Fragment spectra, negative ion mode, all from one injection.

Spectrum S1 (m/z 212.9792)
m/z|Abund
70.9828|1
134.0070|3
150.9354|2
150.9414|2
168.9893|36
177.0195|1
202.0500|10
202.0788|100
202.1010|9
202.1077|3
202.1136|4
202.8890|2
The ion is C4F7O2-. Some main peaks are unassigned, so the spectrum may be mixed. Retention time: 1278 s. Energy setting: 25.

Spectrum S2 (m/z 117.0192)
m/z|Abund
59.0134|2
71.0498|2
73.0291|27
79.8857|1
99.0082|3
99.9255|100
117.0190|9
C4H5O4-; most likely C4H6O4 as [M-H]-. No structure assigned. The spectrum may be mixed. Retention time: 1305 s. Energy setting: 25.

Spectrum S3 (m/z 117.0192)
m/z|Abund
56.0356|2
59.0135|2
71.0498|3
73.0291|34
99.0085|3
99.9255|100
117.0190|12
C4H5O4-; most likely C4H6O4 as [M-H]-. No structure assigned. The spectrum may be mixed. Retention time: 1241 s. Energy setting: 25.

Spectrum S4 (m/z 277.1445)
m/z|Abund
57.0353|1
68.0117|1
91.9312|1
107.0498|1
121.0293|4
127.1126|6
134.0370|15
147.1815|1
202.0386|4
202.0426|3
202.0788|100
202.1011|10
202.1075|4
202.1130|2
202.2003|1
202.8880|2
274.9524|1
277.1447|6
C16H21O4-; most likely C16H22O4 as [M-H]-. No structure assigned. Retention time: 1314 s. Energy setting: 25.

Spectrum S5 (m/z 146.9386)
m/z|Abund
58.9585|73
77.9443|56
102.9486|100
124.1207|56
Reads as inorganic or metal-containing ion. Retention time: 1241 s. Energy setting: 25.

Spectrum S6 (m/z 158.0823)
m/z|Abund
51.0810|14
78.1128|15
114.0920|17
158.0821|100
C7H12NO3-; most likely C7H13NO3 as [M-H]-. No structure assigned. Retention time: 1231 s. Energy setting: 25.

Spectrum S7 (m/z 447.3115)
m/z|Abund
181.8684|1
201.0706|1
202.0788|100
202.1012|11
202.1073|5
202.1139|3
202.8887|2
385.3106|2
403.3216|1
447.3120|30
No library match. Tentative formulas, best first: C27H43O5- (59% of fragment height). Top candidate: [M-H]- of C27H44O5. Retention time: 1255 s. Energy setting: 25.

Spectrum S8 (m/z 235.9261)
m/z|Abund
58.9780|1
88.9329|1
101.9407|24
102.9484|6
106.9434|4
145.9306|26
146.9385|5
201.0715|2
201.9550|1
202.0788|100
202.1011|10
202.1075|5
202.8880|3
Reads as inorganic or metal-containing ion. Retention time: 1260 s. Energy setting: 25.

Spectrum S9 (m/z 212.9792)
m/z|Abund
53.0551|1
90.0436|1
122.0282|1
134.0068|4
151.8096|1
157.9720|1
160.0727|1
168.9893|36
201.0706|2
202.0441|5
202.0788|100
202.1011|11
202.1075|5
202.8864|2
The ion is C4F7O2-. Some main peaks are unassigned, so the spectrum may be mixed. Retention time: 1258 s. Energy setting: 25.

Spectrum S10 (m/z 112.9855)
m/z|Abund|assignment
56.0827|4|
57.0759|5|
68.9953|100|CF3-
69.0343|4|
112.9853|7|precursor
Tentatively Trifluoroacetic acid, O=C(O)C(F)(F)F (C2HF3O2, [M-H]-). Likely class: Carboxylic acids and derivatives. Retention time: 1304 s. Energy setting: 25.
Candidates for C2HF3O2 [M-H]-, with the chance of each: Trifluoroacetic acid, O=C(O)C(F)(F)F: 60%; 2,2-difluoro-2-hydroxyacetyl fluoride, O=C(F)C(O)(F)F: 7%; 3,3,4-trifluorodioxetane, FC1OOC1(F)F: 4%; other: 29%

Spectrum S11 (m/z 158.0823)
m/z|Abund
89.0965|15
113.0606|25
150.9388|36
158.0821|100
C7H12NO3-; most likely C7H13NO3 as [M-H]-. No structure assigned. Retention time: 1287 s. Energy setting: 25.

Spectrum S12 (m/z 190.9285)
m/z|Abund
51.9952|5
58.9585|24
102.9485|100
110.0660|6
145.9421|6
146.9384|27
Reads as inorganic or metal-containing ion. Retention time: 1259 s. Energy setting: 25.

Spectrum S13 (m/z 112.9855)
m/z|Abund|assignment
61.9998|4|
68.9953|100|CF3-
84.9239|4|
112.9857|8|precursor
Likely Trifluoroacetic acid, O=C(O)C(F)(F)F (C2HF3O2, [M-H]-). Likely class: Carboxylic acids and derivatives. Retention time: 1239 s. Energy setting: 25.
Candidates for C2HF3O2 [M-H]-, with the chance of each: Trifluoroacetic acid, O=C(O)C(F)(F)F: 77%; other: 23%

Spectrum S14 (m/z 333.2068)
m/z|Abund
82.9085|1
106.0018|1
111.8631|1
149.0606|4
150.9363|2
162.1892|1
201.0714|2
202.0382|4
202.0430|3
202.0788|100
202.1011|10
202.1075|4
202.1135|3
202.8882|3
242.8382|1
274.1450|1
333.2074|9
Tentative composition C20H29O4-. Some main peaks are unassigned, so the spectrum may be mixed. Retention time: 1252 s. Energy setting: 25.

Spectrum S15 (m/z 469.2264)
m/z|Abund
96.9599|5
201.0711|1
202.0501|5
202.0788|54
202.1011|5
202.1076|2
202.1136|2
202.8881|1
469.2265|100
Probably not a sample metabolite as such: magnesium adduct ion, MgC18H36N3O8Na-. Retention time: 1277 s. Energy setting: 25.

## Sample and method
Organism: Homo sapiens
MS platform: Thermo Fisher Scientific Orbitrap Fusion
Preparation in this study: Milk and stool extracted with ice-cold methanol (stool in methanol:water 1:1, bead-beaten), diluted 1:10; reversed-phase Luna C18 LC, Orbitrap Fusion, positive and negative mode, 120,000 resolution.
Extract: methanol
Material: infant stool
Clinical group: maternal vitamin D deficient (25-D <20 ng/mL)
Run details: chromatography: Reversed phase; Phenomenex Luna C18 (100 mm x 1 mm, 3-micron, 100 angstrom Pore); vitamin d status: Low
Study: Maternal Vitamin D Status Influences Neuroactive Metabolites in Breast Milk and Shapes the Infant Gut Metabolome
